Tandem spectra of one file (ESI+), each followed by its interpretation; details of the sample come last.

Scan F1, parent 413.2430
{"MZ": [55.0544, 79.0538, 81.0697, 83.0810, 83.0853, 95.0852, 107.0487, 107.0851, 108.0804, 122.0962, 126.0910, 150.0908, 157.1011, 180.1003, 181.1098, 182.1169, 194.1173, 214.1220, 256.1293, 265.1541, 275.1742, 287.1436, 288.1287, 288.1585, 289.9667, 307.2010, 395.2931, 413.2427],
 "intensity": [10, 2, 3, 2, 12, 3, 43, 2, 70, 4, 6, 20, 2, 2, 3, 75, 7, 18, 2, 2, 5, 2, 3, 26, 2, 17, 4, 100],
 "annotation": ["C4H7+", "", "", "", "C6H11+", "", "C7H7O+", "", "C7H10N+", "C8H12N+", "C7H12NO+", "C9H12NO+", "", "", "", "C10H16NO2+", "C11H16NO2+", "C14H16NO+ (C10H17NO3 lost)", "", "", "C16H23N2O2+ (C8H10O2 lost)", "", "", "C17H22NO3+ (C7H11NO lost)", "", "C17H27N2O3+ (C7H6O lost)", "", "C24H33N2O4+ (precursor)"]}
Which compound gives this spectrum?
C24H33N2O4+; most likely C24H32N2O4 as [M+H]+. No structure assigned. Estimated probability 0.81. Elutes at 380 s.

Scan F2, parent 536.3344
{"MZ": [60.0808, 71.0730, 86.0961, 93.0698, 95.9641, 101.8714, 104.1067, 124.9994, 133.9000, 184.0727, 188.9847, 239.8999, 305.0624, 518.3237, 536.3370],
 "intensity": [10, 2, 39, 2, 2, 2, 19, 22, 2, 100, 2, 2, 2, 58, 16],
 "annotation": ["C3H10N+", "", "C5H12N+", "", "", "", "C5H14NO+", "C2H6O4P+", "", "C5H15NO4P+", "", "", "", "C26H49NO7P+ (H2O lost)", "C26H51NO8P+ (precursor)"]}
Which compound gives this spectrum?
A weak lead: LPC 18:2;O, C26H50NO8P, [M+H]+. Estimated probability 0.93. Elutes at 372 s.

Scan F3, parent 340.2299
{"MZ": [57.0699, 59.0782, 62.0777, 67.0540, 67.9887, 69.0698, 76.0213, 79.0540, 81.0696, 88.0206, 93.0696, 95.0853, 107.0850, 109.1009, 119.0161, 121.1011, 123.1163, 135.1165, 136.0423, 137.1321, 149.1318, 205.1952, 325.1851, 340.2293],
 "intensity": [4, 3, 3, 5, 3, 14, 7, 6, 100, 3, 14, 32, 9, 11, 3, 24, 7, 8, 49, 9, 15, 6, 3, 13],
 "annotation": ["C4H9+", "", "", "C5H7+", "", "C5H9+", "C2H6NS+", "C6H7+", "C6H9+", "", "C7H9+", "C7H11+", "C8H11+", "C8H13+", "", "C9H13+", "C9H15+", "C10H15+", "C4H10NO2S+", "C10H17+", "C11H17+ (C8H17NO2S lost)", "C15H25+ (C4H9NO2S lost)", "", "C19H34NO2S+ (precursor)"]}
Annotation?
[M+H]+ of C19H33NO2S, probably S-[(2E,6E)-farnesyl]-cysteine methyl ester, COC(=O)C(N)CSCC=C(C)CCC=C(C)CCC=C(C)C. Estimated probability 0.77. Elutes at 397 s.
Ranked candidates for C19H33NO2S [M+H]+: 0.77 S-[(2E,6E)-farnesyl]-cysteine methyl ester, COC(=O)C(N)CSCC=C(C)CCC=C(C)CCC=C(C)C; 0.23 other

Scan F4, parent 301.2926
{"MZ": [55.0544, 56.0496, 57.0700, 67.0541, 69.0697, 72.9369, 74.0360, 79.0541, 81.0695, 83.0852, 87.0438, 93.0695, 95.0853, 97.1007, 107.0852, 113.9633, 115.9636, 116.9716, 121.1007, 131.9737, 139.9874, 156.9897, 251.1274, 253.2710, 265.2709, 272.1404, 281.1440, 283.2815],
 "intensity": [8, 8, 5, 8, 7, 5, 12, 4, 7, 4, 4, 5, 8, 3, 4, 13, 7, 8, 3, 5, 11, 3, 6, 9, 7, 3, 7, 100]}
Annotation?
The ion is C18H38NO2+. The selected precursor is its M+1 isotope peak. Elutes at 410 s.

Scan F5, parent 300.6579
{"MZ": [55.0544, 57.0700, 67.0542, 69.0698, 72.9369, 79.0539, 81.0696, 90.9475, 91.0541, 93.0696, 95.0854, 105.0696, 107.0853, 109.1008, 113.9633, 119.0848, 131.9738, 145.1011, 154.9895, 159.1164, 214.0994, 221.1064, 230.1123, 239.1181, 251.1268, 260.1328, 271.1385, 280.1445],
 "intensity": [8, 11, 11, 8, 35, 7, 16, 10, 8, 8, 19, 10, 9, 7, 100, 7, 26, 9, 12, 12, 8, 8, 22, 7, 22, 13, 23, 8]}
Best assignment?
Small ions: 95.0854 C7H11+, 93.0696 C7H9+, 91.0541 C7H7+, 81.0696 C6H9+, 79.0539 C6H7+, 69.0698 C5H9+, 67.0542 C5H7+, 57.0700 C4H9+, 55.0544 C4H7+. No formula scored well. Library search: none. Elutes at 400 s.

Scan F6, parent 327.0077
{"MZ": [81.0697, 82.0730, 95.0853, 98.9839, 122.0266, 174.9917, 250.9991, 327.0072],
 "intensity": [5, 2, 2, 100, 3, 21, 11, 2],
 "annotation": ["C6H9+", "", "", "", "", "", "", "C9H19Cl3O4P+ (precursor)"]}
Best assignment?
Best ion formula, uncertain: C9H19Cl3O4P+. Estimated probability 0.80. Elutes at 383 s.
Ranked candidates for C9H18Cl3O4P [M+H]+: 0.38 Tris(2-chloropropyl) phosphate, CC(Cl)COP(=O)(OCC(C)Cl)OCC(C)Cl; 0.17 Tris(1-chloro-2-propyl)phosphate, CC(CCl)OP(=O)(OC(C)CCl)OC(C)CCl; 0.06 bis(1-chloropropan-2-yl) 2-chloropropyl phosphate, CC(Cl)COP(=O)(OC(C)CCl)OC(C)CCl; 0.04 1-chloropropan-2-yl bis(2-chloropropyl) phosphate, CC(Cl)COP(=O)(OCC(C)Cl)OC(C)CCl; 0.04 Tris(3-chloropropyl) phosphate, O=P(OCCCCl)(OCCCCl)OCCCCl; 0.31 other

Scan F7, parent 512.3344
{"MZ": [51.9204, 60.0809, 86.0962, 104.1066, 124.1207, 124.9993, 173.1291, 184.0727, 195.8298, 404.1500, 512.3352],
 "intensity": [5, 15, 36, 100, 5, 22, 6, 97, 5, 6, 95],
 "annotation": ["", "C3H10N+", "C5H12N+", "C5H14NO+", "", "C2H6O4P+", "", "C5H15NO4P+", "", "", "C24H51NO8P+ (precursor)"]}
What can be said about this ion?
A weak lead: LPC 16:0;O, C24H50NO8P, [M+H]+. Estimated probability 0.98. Elutes at 381 s.

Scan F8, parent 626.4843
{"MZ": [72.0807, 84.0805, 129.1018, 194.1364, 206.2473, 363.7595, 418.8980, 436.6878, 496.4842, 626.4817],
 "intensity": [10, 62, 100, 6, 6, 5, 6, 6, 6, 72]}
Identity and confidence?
Small ions: 129.1018 C6H13N2O+, 84.0805 C5H10N+, 72.0807 C4H10N+. No formula scored well. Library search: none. Elutes at 407 s.

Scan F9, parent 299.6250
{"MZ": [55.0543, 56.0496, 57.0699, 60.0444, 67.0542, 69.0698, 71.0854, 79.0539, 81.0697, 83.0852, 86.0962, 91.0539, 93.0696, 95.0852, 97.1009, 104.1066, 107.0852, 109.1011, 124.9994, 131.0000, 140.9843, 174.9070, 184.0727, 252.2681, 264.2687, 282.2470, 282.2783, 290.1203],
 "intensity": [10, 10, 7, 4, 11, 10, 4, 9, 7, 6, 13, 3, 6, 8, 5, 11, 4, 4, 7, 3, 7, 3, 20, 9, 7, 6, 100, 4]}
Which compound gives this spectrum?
Small ions: 97.1009 C7H13+, 95.0852 C7H11+, 93.0696 C7H9+, 86.0962 C5H12N+, 83.0852 C6H11+, 81.0697 C6H9+, 79.0539 C6H7+, 69.0698 C5H9+, 67.0542 C5H7+, 57.0699 C4H9+, 56.0496 C3H6N+, 55.0543 C4H7+. No formula scored well. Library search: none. Elutes at 414 s.

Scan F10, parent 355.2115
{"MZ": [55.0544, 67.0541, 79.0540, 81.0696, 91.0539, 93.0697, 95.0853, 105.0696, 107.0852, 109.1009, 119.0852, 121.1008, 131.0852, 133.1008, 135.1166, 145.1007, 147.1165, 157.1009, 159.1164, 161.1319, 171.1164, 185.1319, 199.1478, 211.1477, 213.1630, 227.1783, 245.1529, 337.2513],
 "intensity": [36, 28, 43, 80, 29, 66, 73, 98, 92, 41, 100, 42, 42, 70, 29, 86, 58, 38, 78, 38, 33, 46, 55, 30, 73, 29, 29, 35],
 "annotation": ["C4H7+", "C5H7+", "C6H7+", "C6H9+", "C7H7+", "C7H9+", "C7H11+", "C8H9+", "C8H11+", "C8H13+", "C9H11+", "C9H13+", "C10H11+", "C10H13+", "C10H15+", "C11H13+", "C11H15+", "C12H13+ (C7H18O6 lost)", "C12H15+ (C7H16O6 lost)", "C12H17+ (C7H14O6 lost)", "C13H15+ (C6H16O6 lost)", "C14H17+ (C5H14O6 lost)", "", "C16H19+ (C3H12O6 lost)", "C16H21+ (C3H10O6 lost)", "C17H23+ (C2H8O6 lost)", "C16H21O2+ (C3H10O4 lost)", ""]}
Identity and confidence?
Best ion formula, uncertain: C19H31O6+. Estimated probability 0.85. Elutes at 374 s.

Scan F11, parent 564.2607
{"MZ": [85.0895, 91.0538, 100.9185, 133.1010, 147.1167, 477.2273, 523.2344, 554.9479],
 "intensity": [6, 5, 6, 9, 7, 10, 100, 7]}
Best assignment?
Small ions: 147.1167 C11H15+, 133.1010 C10H13+, 91.0538 C7H7+. Formula candidates: C29H42NO8S+ (74% of fragment height). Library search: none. Elutes at 402 s.

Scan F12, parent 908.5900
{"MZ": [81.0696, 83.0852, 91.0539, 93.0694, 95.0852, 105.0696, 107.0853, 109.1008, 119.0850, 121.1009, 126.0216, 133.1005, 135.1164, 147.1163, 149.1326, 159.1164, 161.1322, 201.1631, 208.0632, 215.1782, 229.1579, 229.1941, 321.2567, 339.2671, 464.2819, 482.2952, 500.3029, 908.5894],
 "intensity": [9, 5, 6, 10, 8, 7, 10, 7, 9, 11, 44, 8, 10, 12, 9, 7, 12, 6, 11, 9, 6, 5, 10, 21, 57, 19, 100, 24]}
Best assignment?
Small ions: 161.1322 C12H17+, 159.1164 C12H15+, 149.1326 C11H17+, 147.1163 C11H15+, 135.1164 C10H15+, 133.1005 C10H13+, 121.1009 C9H13+, 119.0850 C9H11+, 109.1008 C8H13+, 107.0853 C8H11+, 105.0696 C8H9+, 95.0852 C7H11+, 93.0694 C7H9+, 91.0539 C7H7+, 83.0852 C6H11+, 81.0696 C6H9+. No formula scored well. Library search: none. Elutes at 366 s.

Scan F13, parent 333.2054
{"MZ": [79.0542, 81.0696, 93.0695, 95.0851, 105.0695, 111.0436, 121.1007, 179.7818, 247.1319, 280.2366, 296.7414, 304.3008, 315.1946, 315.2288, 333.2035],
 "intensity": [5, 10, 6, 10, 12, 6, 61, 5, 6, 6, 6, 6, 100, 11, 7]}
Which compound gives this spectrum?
Best ion formula, uncertain: C18H30NaO4+. Elutes at 403 s.

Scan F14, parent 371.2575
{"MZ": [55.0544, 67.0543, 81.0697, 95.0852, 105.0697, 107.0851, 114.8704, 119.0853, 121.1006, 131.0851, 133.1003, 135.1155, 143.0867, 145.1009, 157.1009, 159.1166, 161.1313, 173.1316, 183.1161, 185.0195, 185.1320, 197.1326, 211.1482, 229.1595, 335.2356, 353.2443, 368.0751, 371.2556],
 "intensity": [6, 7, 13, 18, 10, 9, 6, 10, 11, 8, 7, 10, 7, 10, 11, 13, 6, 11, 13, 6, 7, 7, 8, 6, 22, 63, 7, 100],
 "annotation": ["C4H7+", "C5H7+", "C6H9+", "C7H11+", "C8H9+", "C8H11+", "", "C9H11+", "C9H13+", "C10H11+", "C10H13+", "C10H15+", "", "C11H13+", "C12H13+", "C12H15+", "C12H17+", "C13H17+ (C11H18O3 lost)", "C14H15+ (C10H20O3 lost)", "", "C14H17+ (C10H18O3 lost)", "C15H17+ (C9H18O3 lost)", "C16H19+ (C8H16O3 lost)", "", "C24H31O+ (2 H2O lost)", "", "", "C24H35O3+ (precursor)"]}
Identity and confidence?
The ion is C24H35O3+. Estimated probability 1.00. Elutes at 380 s.

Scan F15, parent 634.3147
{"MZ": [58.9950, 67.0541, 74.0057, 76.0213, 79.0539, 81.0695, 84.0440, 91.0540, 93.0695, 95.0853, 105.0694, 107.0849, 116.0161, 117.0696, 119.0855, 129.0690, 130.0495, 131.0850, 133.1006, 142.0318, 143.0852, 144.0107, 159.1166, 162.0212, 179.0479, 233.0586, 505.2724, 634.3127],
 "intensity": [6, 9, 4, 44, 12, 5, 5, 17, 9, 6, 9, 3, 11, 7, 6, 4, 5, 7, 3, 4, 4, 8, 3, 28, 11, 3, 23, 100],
 "annotation": ["C2H3S+", "C5H7+", "C2H4NS+", "C2H6NS+", "C6H7+", "C6H9+", "C4H6NO+", "C7H7+", "C7H9+", "C7H11+", "C8H9+", "C8H11+", "C4H6NOS+", "C9H9+", "C9H11+", "C10H9+", "C5H8NO3+", "C10H11+", "C10H13+", "C6H8NOS+", "C11H11+", "C5H6NO2S+", "C12H15+", "C5H8NO3S+", "", "", "C27H41N2O5S+ (C5H7NO3 lost)", "C32H48N3O8S+ (precursor)"]}
Annotation?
Tentatively CCCCCCCCCC=CC=CC=C(C=CC=CC=CC(=O)O)NC(CCC(=O)NC(CS)C(=O)NCC(=O)O)C(=O)O or a related isomer (C32H47N3O8S, [M+H]+). Estimated probability 0.52. Elutes at 395 s.
Ranked candidates for C32H47N3O8S [M+H]+: 0.07 CCCCCCC(CCC=CC=CC=CC=CC=CC=CC(=O)O)NC(CCC(=O)NC(CS)C(=O)NCC(=O)O)C(=O)O; 0.06 CCCCCCCCCC=CC=CC=C(C=CC=CC=CC(=O)O)NC(CCC(=O)NC(CS)C(=O)NCC(=O)O)C(=O)O; 0.05 CCCCCCC(CCC=CC=CC=CC=CC=CC=CC(=O)O)N(CC(=O)O)C(=O)C(CS)NC(=O)CCC(N)C(=O)O; 0.03 CCCCCCCCCC=CC=CC=C(C=CC=CC=CC(=O)O)N(CC(=O)O)C(=O)C(CS)NC(=O)CCC(N)C(=O)O; 0.79 other

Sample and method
Source: Mus musculus
Acquired on: Q Exactive
Title: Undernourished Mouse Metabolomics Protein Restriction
